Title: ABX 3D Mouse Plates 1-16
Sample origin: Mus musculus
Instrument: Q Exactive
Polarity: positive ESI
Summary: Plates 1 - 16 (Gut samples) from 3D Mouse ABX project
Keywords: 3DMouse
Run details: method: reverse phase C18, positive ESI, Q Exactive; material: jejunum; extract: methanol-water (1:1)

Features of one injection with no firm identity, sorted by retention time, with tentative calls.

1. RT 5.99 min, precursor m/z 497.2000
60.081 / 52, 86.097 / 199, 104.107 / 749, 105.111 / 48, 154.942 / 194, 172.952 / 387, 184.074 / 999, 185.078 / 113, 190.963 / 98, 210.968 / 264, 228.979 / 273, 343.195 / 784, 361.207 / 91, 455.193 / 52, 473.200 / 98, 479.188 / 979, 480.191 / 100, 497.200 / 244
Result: Small ions: 104.107 C5H14NO+, 86.097 C5H12N+, 60.081 C3H10N+. Possible markers: 104.107 (choline). No formula scored well. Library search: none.

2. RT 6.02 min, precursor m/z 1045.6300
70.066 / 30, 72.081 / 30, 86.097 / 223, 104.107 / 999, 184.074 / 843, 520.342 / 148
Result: Small ions: 104.107 C5H14NO+, 86.097 C5H12N+. Possible markers: 104.107 (choline). No formula scored well. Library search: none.

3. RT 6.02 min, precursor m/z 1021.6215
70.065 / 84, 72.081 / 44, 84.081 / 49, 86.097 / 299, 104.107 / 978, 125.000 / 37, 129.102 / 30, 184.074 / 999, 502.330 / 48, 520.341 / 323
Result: Small ions: 104.107 C5H14NO+, 86.097 C5H12N+, 70.065 C4H8N+. Possible markers: 104.107 (choline). No formula scored well. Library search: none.

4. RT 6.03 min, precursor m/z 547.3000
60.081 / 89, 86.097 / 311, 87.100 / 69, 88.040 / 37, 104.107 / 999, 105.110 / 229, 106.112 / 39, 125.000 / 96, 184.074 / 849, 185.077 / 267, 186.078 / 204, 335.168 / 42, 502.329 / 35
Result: Small ions: 104.107 C5H14NO+, 86.097 C5H12N+, 60.081 C3H10N+. Possible markers: 104.107 (choline). No formula scored well. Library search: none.

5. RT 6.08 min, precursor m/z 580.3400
69.070 / 147 C5H9+, 76.022 / 492 C2H6NS+, 81.070 / 599 C6H9+, 86.097 / 262 C5H12N+, 93.070 / 65 C7H9+, 95.086 / 187 C7H11+, 104.107 / 999 C5H14NO+, 107.086 / 132 C8H11+, 109.101 / 191 C8H13+, 116.017 / 122 C4H6NOS+, 121.101 / 178 C9H13+, 123.117 / 60 C9H15+, 144.012 / 149 C5H6NO2S+, 162.022 / 635 C5H8NO3S+, 179.049 / 806, 198.969 / 65, 233.060 / 216, 308.093 / 146
Result: [M+H]+ of C30H49N3O6S; a weak lead is CC(C)=CCCC(C)=CCCC(C)=CCCC(C)=CCSCC(NC(=O)CCC(N)C(=O)O)C(=O)NCC(=O)O or something close to it.
Structure candidates for C30H49N3O6S [M+H]+, most likely first: 53% CC(C)=CCCC(C)=CCCC(C)=CCCC(C)=CCSCC(NC(=O)CCC(N)C(=O)O)C(=O)NCC(=O)O; 8% CC(C)=CCCC(C)=CCCC(C)=CCCC(C)=CCNC(CCC(=O)NC(CS)C(=O)NCC(=O)O)C(=O)O; 39% not listed

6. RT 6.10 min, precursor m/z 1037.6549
70.066 / 35, 72.081 / 31, 86.097 / 458 C5H12N+, 95.086 / 36, 104.107 / 999 C5H14NO+, 146.982 / 672 C2H5NaO4P+, 184.074 / 37, 313.274 / 170, 337.275 / 31, 459.249 / 202, 483.249 / 218, 518.323 / 237, 542.322 / 175
Result: A weak lead: LPC 17:1 or its isomer PC O-17:1, C25H50NO7P, [2M+Na]+. This ion alone may not settle the call.

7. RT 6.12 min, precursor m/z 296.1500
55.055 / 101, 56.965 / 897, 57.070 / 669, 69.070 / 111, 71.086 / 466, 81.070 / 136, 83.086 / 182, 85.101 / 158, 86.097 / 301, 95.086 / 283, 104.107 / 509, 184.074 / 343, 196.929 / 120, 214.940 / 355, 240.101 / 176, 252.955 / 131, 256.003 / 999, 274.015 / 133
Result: Small ions: 104.107 C5H14NO+, 95.086 C7H11+, 86.097 C5H12N+, 85.101 C6H13+, 83.086 C6H11+, 81.070 C6H9+, 71.086 C5H11+, 69.070 C5H9+, 57.070 C4H9+, 55.055 C4H7+. Possible markers: 104.107 (choline). No formula scored well. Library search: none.

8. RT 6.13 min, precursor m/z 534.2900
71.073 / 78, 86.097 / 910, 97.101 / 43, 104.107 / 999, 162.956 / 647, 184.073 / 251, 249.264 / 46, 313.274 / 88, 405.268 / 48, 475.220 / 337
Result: Small ions: 104.107 C5H14NO+, 86.097 C5H12N+. Possible markers: 104.107 (choline). No formula scored well. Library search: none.

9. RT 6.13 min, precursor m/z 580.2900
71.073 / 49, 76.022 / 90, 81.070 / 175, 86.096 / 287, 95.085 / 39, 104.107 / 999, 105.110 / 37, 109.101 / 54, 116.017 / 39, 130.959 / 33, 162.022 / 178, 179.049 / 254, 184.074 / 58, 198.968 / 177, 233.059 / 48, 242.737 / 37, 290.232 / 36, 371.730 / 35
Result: Small ions: 109.101 C8H13+, 104.107 C5H14NO+, 86.096 C5H12N+, 81.070 C6H9+. Possible markers: 104.107 (choline). Candidate ion formulas, none certain: C28H47NNaO8S+ (score 0.10, explains 83%). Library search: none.

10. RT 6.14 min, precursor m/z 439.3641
60.056 / 60, 69.070 / 31 C5H9+, 70.065 / 297 C4H8N+, 81.070 / 26 C6H9+, 83.086 / 28 C6H11+, 95.086 / 30 C7H11+, 112.087 / 148 C5H10N3+, 113.071 / 31 C5H9N2O+, 114.103 / 39 C5H12N3+, 115.087 / 131 C5H11N2O+, 116.071 / 224 C5H10NO2+, 130.098 / 43 C5H12N3O+, 158.093 / 441 C6H12N3O2+, 175.119 / 238 C6H15N4O2+, 379.332 / 31 C23H43N2O2+ (CH4N2O lost), 380.316 / 100 C23H42NO3+ (CH5N3 lost), 422.338 / 105 C24H44N3O3+ (NH3 lost), 439.365 / 999 precursor
Result: A weak lead: FA 18:1 amide of arginine, C24H46N4O3, [M+H]+.

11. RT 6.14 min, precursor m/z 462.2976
67.055 / 193 C5H7+, 69.070 / 131 C5H9+, 70.066 / 106 C4H8N+, 79.054 / 92 C6H7+, 81.070 / 288 C6H9+, 84.081 / 112 C5H10N+, 93.070 / 128 C7H9+, 95.086 / 246 C7H11+, 109.101 / 137 C8H13+, 121.101 / 122 C9H13+, 155.010 / 93 C3H8O5P+, 290.284 / 864 C20H36N+, 291.287 / 109, 308.295 / 999 C20H38NO+, 309.298 / 103, 388.262 / 111 C20H39NO4P+ (C3H6O2 lost), 444.287 / 415 C23H43NO5P+ (H2O lost), 462.299 / 455 precursor
Result: Likely the lipid LPE O-18:3 (C23H44NO6P, [M+H]+).

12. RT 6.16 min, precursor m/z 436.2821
57.070 / 55 C4H9+, 71.086 / 65 C5H11+, 86.028 / 47, 95.086 / 70 C7H11+, 98.984 / 106 H4O4P+, 105.958 / 42, 113.000 / 50 CH6O4P+, 155.011 / 999 C3H8O5P+, 194.893 / 46, 207.190 / 46, 239.237 / 54 C16H31O+, 282.279 / 586 C18H36NO+, 313.275 / 52 C19H37O3+, 393.241 / 269 C19H38O6P+ (C2H5N lost), 399.953 / 50, 436.282 / 73 precursor
Result: Likely the lipid LPE 16:0 (C21H44NO7P, [M+H-H2O]+).

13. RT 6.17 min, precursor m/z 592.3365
86.097 / 215 C5H12N+, 104.107 / 999 C5H14NO+, 146.982 / 159 C2H5NaO4P+, 533.265 / 180 C27H43NaO7P+ (C3H9N lost)
Result: Likely the lipid LPC 22:5 (C30H52NO7P, [M+Na]+).

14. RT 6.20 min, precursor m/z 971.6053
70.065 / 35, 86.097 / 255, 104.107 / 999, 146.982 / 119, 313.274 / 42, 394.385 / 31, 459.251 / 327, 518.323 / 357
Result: Small ions: 104.107 C5H14NO+, 86.097 C5H12N+. Possible markers: 104.107 (choline), 86.097 (leucine or isoleucine immonium). No formula scored well. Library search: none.

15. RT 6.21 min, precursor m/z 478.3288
57.070 / 68 C4H9+, 71.073 / 78, 71.086 / 68 C5H11+, 81.070 / 34, 85.101 / 33, 86.097 / 999 C5H12N+, 95.086 / 59 C7H11+, 125.000 / 228 C2H6O4P+, 163.016 / 331 C5H8O4P+, 181.026 / 65 C5H10O5P+, 184.074 / 91 C5H15NO4P+, 337.273 / 44 C21H37O3+, 419.257 / 136 C21H40O6P+ (C3H9N lost), 478.330 / 942 precursor
Result: Likely the lipid LPC 16:0 (C24H50NO7P, [M+H-H2O]+).
